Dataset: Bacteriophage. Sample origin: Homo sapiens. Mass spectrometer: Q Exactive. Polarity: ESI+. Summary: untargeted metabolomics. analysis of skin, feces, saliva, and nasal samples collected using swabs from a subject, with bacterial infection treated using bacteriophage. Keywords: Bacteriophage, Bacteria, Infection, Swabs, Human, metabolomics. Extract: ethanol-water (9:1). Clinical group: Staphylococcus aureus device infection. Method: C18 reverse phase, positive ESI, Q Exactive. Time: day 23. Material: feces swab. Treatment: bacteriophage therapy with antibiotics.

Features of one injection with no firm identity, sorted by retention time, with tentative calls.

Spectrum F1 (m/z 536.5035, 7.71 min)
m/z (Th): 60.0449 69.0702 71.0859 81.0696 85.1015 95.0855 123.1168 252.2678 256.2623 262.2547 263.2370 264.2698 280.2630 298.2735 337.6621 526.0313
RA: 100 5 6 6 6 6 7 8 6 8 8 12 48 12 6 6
assignment: [C2H6NO+] [C5H9+] [C5H11+] [C6H9+] [C6H13+] [C7H11+] [C9H15+] [C17H34N+] - - [C18H31O+] - [C18H34NO+] [C18H36NO2+] - -
Best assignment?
Composition C34H66NO3+; not identified further.

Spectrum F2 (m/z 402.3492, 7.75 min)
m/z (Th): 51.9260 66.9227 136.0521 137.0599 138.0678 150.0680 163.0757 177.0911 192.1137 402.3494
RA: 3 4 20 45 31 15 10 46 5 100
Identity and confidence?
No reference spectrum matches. Candidate ion formulas, none certain: C23H49NO2P+, score 0.13. By mass alone: 137.0599 C8H9O2+.

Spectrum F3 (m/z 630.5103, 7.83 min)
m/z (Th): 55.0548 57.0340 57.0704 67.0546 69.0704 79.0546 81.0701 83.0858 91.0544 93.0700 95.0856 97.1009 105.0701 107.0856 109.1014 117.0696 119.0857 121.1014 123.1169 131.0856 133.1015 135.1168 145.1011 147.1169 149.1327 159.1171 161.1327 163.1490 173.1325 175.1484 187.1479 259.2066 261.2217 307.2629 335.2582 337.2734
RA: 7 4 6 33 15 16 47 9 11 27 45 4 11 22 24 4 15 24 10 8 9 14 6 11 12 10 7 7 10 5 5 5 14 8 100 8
assignment: [C4H7+] - [C4H9+] [C5H7+] [C5H9+] [C6H7+] [C6H9+] [C6H11+] [C7H7+] [C7H9+] [C7H11+] - [C8H9+] [C8H11+] [C8H13+] - [C9H11+] [C9H13+] [C9H15+] [C10H11+] [C10H13+] [C10H15+] [C11H13+] [C11H15+] [C11H17+] [C12H15+] [C12H17+] [C12H19+] [C13H17+] [C13H19+] [C14H19+] [C18H27O+] [C18H29O+] [C20H35O2+] [C21H35O3+] [C21H37O3+]
Annotation?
Best ion formula, uncertain: C39H68NO5+.

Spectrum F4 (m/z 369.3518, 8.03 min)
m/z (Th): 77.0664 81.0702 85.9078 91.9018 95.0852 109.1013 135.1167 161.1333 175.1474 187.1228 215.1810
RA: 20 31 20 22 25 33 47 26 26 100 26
assignment: - [C6H9+] - - [C7H11+] [C8H13+] [C10H15+] [C12H17+] [C13H19+] - -
What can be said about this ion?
Composition C27H45+; not identified further. This scan alone may not settle the call.
Candidates, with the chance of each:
- Cholestan-3-One, CC(C)CCCC(C)C1CCC2C3CCC4CC(=O)CCC4(C)C3CCC12C as [M+H-H2O]+ 0.16
- 5-beta-cholestan-3-beta,6-beta-diol, CC(C)CCCC(C)C1CCC2C3CC(O)C4CC(O)CCC4(C)C3CCC12C as [M+H-2H2O]+ 0.06
- 5beta-cholestane-3alpha,7alpha-diol, CC(C)CCCC(C)C1CCC2C3C(O)CC4CC(O)CCC4(C)C3CCC12C as [M+H-2H2O]+ 0.06
- 5alpha-Hydroxycholesterol, CC(C)CCCC(C)C1CCC2C3CCC4(O)CC(O)CCC4(C)C3CCC12C as [M+H-2H2O]+ 0.05
- CC(C)CCCC(C)C1CCC2C3CCC4CC(O)CC(O)C4(C)C3CCC12C as [M+H-2H2O]+ 0.05
- not listed 0.62

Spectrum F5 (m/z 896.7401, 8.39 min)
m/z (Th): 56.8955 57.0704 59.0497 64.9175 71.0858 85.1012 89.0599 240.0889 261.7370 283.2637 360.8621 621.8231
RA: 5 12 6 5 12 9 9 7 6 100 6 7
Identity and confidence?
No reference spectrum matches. No formula scored well. By mass alone: 89.0599 C4H9O2+, 85.1012 C6H13+, 71.0858 C5H11+, 59.0497 C3H7O+, 57.0704 C4H9+.

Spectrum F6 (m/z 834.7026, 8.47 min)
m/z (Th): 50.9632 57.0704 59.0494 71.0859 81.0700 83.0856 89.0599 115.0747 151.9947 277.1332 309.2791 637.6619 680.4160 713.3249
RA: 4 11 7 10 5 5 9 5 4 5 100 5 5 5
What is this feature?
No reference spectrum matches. No formula scored well. By mass alone: 89.0599 C4H9O2+, 71.0859 C5H11+, 59.0494 C3H7O+, 57.0704 C4H9+.
